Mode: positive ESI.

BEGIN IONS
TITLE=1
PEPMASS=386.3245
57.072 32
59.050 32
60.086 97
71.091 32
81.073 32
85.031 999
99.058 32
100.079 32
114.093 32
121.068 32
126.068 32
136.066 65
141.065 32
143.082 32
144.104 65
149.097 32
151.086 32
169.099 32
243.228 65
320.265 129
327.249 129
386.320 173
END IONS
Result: Tentative composition C22H44NO4+. Some main peaks are unassigned, so the spectrum may be mixed. Retention time: 2.5 min.

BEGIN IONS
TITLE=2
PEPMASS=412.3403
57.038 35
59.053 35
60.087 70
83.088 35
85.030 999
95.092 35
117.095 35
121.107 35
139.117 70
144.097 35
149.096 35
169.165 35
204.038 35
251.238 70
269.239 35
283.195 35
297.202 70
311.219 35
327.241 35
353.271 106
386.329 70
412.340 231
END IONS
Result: Tentative composition C24H46NO4+. Class: Fatty Acyls. Estimated probability 0.58. Retention time: 2.5 min.
Peaks: 85.030 C4H5O2+; 251.238 C17H31O+; 353.271 C21H37O4+ (C3H9N lost); 386.329 C22H44NO4+ (C2H2 lost)

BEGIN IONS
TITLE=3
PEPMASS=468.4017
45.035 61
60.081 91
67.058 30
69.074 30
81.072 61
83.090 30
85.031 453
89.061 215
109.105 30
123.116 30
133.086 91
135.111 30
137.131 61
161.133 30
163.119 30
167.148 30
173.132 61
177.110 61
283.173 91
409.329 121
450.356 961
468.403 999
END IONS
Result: Low-mass fragments fit 89.061 C4H9O2+, 81.072 C6H9+, 60.081 C3H10N+, 45.035 C2H5O+. Formula: undetermined. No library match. Retention time: 2.5 min.

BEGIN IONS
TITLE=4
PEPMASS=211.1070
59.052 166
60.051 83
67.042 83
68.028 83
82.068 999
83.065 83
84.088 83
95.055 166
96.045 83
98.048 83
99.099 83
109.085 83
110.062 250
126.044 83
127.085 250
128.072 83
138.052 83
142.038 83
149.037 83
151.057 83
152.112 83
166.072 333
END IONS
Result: Tentative composition C10H15N2O3+. The call may need more than this one scan. Some main peaks are unassigned, so the spectrum may be mixed. Retention time: 2.5 min.

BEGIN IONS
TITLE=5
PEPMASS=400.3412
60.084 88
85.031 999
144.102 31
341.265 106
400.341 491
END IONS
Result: Tentative composition C23H46NO4+. The call may need more than this one scan. Some main peaks are unassigned, so the spectrum may be mixed. Retention time: 2.5 min.

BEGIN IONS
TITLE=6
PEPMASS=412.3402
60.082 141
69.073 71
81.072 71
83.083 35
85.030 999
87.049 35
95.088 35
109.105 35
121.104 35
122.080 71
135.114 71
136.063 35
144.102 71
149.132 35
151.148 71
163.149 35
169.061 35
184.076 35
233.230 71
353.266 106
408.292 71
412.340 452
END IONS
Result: Tentative composition C24H46NO4+. Class: Fatty Acyls. Estimated probability 0.90. Retention time: 2.5 min.
Peaks: 60.082 C3H10N+; 81.072 C6H9+; 85.030 C4H5O2+; 144.102 C7H14NO2+; 151.148 C11H19+; 233.230 C17H29+

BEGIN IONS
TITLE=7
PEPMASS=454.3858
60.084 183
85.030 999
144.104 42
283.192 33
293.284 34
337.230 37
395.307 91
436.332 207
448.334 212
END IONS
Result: Low-mass fragments fit 85.030 C4H5O2+. Formula candidates: C27H52NO4+ (score 0.28, explains 49%). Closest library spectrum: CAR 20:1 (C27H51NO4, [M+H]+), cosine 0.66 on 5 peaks; too weak to name it. Retention time: 2.5 min.

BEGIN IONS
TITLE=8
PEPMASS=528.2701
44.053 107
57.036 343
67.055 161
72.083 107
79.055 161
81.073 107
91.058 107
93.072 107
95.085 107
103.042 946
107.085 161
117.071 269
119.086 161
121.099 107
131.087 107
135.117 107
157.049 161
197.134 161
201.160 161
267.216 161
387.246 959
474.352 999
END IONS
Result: Low-mass fragments fit 131.087 C10H11+, 93.072 C7H9+, 79.055 C6H7+, 72.083 C4H10N+, 67.055 C5H7+. Formula: undetermined. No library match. Retention time: 2.5 min.

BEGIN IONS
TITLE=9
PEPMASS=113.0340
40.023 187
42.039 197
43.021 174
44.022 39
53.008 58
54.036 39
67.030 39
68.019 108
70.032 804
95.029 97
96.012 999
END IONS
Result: Composition C4H5N2O2+; not identified further. A better scan would help confirm this. Some main peaks are unassigned, so the spectrum may be mixed. Retention time: 2.6 min.

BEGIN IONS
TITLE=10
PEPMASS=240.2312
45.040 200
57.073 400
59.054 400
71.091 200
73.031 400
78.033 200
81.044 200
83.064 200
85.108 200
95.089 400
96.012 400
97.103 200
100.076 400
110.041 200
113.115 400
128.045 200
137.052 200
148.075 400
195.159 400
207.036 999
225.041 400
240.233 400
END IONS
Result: Tentative composition C15H30NO+. Possibly formed in the source. Some main peaks are unassigned, so the spectrum may be mixed. Retention time: 2.6 min.

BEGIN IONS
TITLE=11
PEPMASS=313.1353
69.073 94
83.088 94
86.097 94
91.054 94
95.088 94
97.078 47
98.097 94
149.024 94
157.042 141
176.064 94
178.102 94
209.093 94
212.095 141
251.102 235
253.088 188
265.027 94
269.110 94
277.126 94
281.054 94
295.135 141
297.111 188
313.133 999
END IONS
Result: Low-mass fragments fit 98.097 C6H12N+, 97.078 C5H9N2+, 86.097 C5H12N+. Formula: undetermined. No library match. Retention time: 2.6 min.

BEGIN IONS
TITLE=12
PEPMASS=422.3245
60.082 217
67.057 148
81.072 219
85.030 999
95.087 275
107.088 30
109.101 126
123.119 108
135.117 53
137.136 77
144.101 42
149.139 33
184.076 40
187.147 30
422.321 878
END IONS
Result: Low-mass fragments fit 123.119 C9H15+, 95.087 C7H11+, 85.030 C4H5O2+, 81.072 C6H9+, 60.082 C3H10N+. Formula: undetermined. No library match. Retention time: 2.6 min.

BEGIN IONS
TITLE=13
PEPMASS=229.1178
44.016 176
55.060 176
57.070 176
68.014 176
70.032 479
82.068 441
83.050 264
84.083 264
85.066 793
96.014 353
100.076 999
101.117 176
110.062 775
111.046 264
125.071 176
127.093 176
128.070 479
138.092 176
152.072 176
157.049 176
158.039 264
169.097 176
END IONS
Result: Tentative composition C10H17N2O4+. Estimated probability 0.59. Retention time: 2.6 min.
Peaks: 57.070 C4H9+; 68.014 C3H2NO+; 83.050 C5H7O+; 84.083 C5H10N+; 85.066 C5H9O+; 100.076 C5H10NO+; 110.062 C6H8NO+; 111.046 C6H7O2+; 125.071 C6H9N2O+; 128.070 C6H10NO2+; 138.092 C8H12NO+ (C2H5NO3 lost); 152.072 C8H10NO2+ (C2H7NO2 lost); 157.049 C7H9O4+ (C3H8N2 lost); 169.097 C8H13N2O2+ (C2H4O2 lost)

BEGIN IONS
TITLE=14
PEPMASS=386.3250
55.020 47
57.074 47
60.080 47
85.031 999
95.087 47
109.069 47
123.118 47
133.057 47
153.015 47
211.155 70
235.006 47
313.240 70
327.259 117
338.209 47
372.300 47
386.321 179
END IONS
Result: Tentative composition C22H44NO4+. Some main peaks are unassigned, so the spectrum may be mixed. Retention time: 2.6 min.

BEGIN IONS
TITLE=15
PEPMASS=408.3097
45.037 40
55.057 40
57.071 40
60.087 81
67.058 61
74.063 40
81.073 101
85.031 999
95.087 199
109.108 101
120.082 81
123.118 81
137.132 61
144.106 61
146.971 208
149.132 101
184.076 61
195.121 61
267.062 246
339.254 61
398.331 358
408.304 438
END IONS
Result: Tentative composition C22H43NNaO4+. Another ion of the same compound would help confirm this. Some main peaks are unassigned, so the spectrum may be mixed. Retention time: 2.6 min.

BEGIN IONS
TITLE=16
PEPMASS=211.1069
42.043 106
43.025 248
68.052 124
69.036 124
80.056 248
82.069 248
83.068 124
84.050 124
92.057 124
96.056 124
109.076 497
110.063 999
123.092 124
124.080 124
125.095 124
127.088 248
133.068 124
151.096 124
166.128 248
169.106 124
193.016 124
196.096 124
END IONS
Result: Tentative composition C10H15N2O3+. The call may need more than this one scan. Some main peaks are unassigned, so the spectrum may be mixed. Retention time: 2.6 min.

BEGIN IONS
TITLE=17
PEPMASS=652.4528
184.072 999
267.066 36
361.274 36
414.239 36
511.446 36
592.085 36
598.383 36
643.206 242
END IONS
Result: Tentative composition C33H67NO9P+. Retention time: 2.6 min.

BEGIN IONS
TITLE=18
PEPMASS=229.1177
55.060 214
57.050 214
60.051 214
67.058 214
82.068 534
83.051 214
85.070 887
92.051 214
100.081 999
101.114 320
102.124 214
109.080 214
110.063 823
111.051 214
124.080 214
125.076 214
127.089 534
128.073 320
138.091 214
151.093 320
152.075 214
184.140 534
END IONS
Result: Composition C10H17N2O4+; not identified further. Another ion of the same compound would help confirm this. Some main peaks are unassigned, so the spectrum may be mixed. Retention time: 2.6 min.

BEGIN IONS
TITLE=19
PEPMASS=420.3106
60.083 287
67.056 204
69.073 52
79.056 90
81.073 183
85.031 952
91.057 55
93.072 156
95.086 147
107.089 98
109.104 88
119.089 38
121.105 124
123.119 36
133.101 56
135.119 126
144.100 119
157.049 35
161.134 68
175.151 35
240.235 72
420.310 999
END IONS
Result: Composition C25H42NO4+; not identified further. A better scan would help confirm this. Some main peaks are unassigned, so the spectrum may be mixed. Retention time: 2.6 min.

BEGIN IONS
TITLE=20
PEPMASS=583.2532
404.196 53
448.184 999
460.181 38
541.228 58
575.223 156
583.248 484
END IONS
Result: Formula candidates: C27H39N2O12+ (score 0.12, explains 87%). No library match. Retention time: 2.6 min.

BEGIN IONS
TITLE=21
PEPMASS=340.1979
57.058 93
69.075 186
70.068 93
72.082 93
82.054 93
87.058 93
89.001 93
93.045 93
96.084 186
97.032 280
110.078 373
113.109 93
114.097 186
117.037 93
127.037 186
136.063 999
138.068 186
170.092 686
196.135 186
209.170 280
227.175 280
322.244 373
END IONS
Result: Low-mass fragments fit 113.109 C6H13N2+, 72.082 C4H10N+. Formula: undetermined. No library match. Retention time: 2.6 min.

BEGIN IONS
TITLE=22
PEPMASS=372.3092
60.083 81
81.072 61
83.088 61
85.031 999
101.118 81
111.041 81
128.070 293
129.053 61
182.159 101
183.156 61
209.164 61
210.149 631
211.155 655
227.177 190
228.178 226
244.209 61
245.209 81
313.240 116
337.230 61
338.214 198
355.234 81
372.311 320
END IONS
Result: Composition C21H42NO4+; not identified further. Some main peaks are unassigned, so the spectrum may be mixed. Retention time: 2.6 min.

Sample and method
Sample origin: Haliotis discus hannai
MS platform: ABI Sciex 5600 TripleTOF
Study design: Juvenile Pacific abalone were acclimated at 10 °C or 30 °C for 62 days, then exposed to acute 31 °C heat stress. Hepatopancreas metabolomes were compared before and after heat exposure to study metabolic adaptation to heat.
Treatment: 31 °C acute heat for 3 hours
Material: hepatopancreas
Method: positive ion mode, HILIC
Acclimation: 30 °C for 62 days
This injection: chromatography: HILIC; Acquity UPLC BEH Amide (100 x 2.1mm, 1.7µm)
Data set: Metabolomics Adaptation of Juvenile Pacific Abalone Haliotis discus hannai to Heat Stress
Repository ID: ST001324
